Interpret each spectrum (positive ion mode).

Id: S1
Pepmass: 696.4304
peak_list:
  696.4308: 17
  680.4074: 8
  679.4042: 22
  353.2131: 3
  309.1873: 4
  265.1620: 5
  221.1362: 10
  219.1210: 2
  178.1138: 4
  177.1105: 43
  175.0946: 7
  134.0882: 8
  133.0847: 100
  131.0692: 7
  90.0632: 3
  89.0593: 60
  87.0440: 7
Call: Precursor loses NH3 to 679.4042. Small ions: 89.0593 C4H9O2+, 87.0440 C4H7O2+. Often a marker: 89.0593 (polyethylene glycol unit); isomers are possible. Observed at 250 s.

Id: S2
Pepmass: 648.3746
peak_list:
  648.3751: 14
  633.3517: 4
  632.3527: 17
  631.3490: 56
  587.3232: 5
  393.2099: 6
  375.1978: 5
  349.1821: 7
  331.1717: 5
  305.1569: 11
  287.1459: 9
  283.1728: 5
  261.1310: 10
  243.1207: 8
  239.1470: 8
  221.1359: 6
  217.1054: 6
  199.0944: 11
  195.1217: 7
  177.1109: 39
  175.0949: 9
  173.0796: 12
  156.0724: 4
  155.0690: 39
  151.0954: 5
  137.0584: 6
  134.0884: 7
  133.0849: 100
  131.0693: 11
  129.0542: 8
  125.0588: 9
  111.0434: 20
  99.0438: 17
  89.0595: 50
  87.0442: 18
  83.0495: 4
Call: Precursor loses NH3 to 631.3490. Small ions: 89.0595 C4H9O2+, 87.0442 C4H7O2+. Often a marker: 89.0595 (polyethylene glycol unit); isomers are possible. Observed at 243 s.

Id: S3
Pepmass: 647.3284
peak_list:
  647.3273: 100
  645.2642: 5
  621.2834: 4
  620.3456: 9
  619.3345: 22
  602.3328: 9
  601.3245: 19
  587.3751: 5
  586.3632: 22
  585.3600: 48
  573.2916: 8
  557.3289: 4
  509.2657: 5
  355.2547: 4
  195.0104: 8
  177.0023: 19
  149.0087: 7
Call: Precursor loses CO to 619.3345, CH2O2 to 601.3245. Observed at 322 s.

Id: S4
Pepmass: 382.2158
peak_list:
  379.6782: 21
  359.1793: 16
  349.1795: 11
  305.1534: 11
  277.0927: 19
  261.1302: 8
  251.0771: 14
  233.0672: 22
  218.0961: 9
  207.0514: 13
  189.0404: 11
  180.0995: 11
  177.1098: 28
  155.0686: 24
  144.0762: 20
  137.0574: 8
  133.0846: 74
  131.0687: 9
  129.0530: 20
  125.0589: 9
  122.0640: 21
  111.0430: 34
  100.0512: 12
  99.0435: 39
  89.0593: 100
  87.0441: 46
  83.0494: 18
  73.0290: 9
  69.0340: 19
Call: Small ions: 144.0762 C5H10N3O2+, 89.0593 C4H9O2+, 87.0441 C4H7O2+, 73.0290 C3H5O2+, 69.0340 C4H5O+. Often a marker: 89.0593 (polyethylene glycol unit); isomers are possible. Observed at 252 s.

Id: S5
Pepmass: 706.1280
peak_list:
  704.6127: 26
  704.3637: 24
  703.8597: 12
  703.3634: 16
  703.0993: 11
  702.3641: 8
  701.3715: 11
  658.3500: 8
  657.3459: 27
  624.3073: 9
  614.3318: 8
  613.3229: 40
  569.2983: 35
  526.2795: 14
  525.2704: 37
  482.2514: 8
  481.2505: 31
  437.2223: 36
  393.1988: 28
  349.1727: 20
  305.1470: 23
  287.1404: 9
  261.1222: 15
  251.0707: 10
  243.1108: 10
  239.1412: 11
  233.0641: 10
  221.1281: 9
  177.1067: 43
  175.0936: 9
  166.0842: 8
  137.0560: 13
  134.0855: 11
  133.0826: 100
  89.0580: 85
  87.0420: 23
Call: No annotation. Observed at 299 s.

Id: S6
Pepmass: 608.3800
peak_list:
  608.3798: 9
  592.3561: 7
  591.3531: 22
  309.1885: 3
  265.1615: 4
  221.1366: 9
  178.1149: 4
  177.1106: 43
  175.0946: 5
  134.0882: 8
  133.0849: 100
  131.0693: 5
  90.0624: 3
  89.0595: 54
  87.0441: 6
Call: Precursor loses NH3 to 591.3531. Small ions: 89.0595 C4H9O2+, 87.0441 C4H7O2+. Often a marker: 89.0595 (polyethylene glycol unit); isomers are possible. Observed at 244 s.

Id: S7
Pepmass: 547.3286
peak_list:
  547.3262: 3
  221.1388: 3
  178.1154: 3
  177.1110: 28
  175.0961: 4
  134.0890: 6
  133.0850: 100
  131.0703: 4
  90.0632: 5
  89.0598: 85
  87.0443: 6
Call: [M+H]+ of C24H50O13, probably dodecaethylene glycol, OCCOCCOCCOCCOCCOCCOCCOCCOCCOCCOCCOCCO. Likely class: Organooxygen compounds. Observed at 240 s.
Ranked candidates for C24H50O13 [M+H]+: dodecaethylene glycol, OCCOCCOCCOCCOCCOCCOCCOCCOCCOCCOCCOCCO (83%); other (17%)
Assigned peaks: 87.0443 = C4H7O2+; 89.0598 = C4H9O2+ (piece *CCOCCO); 131.0703 = C6H11O3+; 175.0961 = C8H15O4+; 547.3262 = C24H51O13+ (precursor)

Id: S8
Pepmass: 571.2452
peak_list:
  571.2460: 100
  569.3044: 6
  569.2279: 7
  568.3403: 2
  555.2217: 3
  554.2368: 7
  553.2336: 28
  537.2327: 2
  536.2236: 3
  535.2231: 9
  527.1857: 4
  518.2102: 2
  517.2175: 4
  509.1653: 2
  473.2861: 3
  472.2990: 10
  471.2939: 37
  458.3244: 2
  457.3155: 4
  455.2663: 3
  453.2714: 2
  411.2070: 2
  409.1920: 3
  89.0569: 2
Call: Precursor loses H2O to 553.2336, 2 H2O to 535.2231. Observed at 316 s.

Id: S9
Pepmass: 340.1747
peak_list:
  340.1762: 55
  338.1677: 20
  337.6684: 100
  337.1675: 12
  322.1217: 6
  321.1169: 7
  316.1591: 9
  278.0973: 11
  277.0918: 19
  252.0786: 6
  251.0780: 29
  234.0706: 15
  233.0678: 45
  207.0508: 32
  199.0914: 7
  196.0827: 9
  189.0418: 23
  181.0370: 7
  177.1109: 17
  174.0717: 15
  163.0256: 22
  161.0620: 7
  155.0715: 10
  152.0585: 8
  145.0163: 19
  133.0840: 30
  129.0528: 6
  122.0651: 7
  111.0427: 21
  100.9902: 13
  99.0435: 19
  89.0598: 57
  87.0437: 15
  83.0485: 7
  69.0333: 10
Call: Small ions: 89.0598 C4H9O2+, 87.0437 C4H7O2+. Often a marker: 89.0598 (polyethylene glycol unit); isomers are possible. Observed at 248 s.

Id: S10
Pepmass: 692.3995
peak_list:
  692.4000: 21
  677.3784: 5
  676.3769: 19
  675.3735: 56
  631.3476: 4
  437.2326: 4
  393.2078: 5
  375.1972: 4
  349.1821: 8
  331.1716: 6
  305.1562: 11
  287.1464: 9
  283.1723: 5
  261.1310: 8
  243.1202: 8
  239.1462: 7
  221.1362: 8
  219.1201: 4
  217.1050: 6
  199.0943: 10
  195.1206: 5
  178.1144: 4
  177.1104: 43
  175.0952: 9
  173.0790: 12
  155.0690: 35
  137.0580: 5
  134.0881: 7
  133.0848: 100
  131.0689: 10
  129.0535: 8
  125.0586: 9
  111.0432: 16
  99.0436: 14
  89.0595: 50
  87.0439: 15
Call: Precursor loses NH3 to 675.3735. Small ions: 89.0595 C4H9O2+, 87.0439 C4H7O2+. Often a marker: 89.0595 (polyethylene glycol unit); isomers are possible. Observed at 246 s.

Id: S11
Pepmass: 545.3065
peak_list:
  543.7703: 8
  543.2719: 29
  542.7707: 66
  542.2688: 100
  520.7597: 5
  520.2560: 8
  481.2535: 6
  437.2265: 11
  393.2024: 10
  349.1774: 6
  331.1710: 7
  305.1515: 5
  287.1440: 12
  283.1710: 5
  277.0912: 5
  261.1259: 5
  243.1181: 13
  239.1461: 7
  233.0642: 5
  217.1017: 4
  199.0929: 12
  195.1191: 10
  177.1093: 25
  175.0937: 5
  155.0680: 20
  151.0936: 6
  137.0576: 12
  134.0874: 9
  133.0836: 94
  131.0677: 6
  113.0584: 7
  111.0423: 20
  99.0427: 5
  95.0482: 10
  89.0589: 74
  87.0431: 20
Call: Small ions: 89.0589 C4H9O2+, 87.0431 C4H7O2+. Often a marker: 89.0589 (polyethylene glycol unit); isomers are possible. Observed at 261 s.

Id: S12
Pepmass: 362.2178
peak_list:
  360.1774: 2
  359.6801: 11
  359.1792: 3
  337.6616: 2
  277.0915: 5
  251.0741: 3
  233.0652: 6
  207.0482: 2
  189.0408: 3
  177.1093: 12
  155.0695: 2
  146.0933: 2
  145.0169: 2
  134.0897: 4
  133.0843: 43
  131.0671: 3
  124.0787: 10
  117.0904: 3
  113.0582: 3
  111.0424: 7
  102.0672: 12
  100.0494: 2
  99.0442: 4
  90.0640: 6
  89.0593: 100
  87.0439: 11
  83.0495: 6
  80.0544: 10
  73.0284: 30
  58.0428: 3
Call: Small ions: 89.0593 C4H9O2+, 87.0439 C4H7O2+, 73.0284 C3H5O2+. Often a marker: 89.0593 (polyethylene glycol unit); isomers are possible. Observed at 255 s.

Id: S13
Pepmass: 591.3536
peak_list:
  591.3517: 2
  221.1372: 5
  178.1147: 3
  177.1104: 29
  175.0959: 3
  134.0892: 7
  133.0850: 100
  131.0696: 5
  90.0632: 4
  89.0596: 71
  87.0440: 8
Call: Small ions: 89.0596 C4H9O2+, 87.0440 C4H7O2+. Often a marker: 89.0596 (polyethylene glycol unit); isomers are possible. Observed at 243 s.

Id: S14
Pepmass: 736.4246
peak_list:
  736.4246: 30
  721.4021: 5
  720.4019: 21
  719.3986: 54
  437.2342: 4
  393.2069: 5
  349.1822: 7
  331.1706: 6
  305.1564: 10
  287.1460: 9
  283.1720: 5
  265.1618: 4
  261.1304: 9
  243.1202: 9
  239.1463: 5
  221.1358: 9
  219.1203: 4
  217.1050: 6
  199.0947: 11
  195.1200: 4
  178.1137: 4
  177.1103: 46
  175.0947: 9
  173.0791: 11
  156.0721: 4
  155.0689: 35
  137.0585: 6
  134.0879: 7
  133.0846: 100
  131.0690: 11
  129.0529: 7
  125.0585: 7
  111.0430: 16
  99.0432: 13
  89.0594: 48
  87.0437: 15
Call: Precursor loses NH3 to 719.3986. Small ions: 89.0594 C4H9O2+, 87.0437 C4H7O2+. Often a marker: 89.0594 (polyethylene glycol unit); isomers are possible. Observed at 249 s.

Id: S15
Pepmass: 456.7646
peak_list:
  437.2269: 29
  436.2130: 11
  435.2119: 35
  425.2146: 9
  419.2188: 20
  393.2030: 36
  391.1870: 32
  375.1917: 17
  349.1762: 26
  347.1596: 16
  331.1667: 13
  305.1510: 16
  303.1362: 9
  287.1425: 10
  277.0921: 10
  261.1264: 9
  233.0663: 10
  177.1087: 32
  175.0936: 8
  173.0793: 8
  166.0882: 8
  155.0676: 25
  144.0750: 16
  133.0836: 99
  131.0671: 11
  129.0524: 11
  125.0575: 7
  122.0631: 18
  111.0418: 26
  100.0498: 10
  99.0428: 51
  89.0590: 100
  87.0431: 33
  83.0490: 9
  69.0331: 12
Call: Small ions: 100.0498 C3H6N3O+, 89.0590 C4H9O2+, 87.0431 C4H7O2+. Often a marker: 89.0590 (polyethylene glycol unit); isomers are possible. Observed at 262 s.

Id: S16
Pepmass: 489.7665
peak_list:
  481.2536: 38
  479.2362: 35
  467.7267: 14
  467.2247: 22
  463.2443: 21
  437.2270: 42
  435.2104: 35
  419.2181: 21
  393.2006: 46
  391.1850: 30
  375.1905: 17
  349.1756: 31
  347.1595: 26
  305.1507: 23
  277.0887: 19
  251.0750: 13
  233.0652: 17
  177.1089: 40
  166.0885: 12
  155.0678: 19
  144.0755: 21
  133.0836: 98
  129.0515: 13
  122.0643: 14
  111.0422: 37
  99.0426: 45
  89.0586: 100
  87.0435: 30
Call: Small ions: 89.0586 C4H9O2+, 87.0435 C4H7O2+. Often a marker: 89.0586 (polyethylene glycol unit); isomers are possible. Observed at 265 s.

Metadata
Organism or sample type: Mus musculus
MS platform: maXis
Preparation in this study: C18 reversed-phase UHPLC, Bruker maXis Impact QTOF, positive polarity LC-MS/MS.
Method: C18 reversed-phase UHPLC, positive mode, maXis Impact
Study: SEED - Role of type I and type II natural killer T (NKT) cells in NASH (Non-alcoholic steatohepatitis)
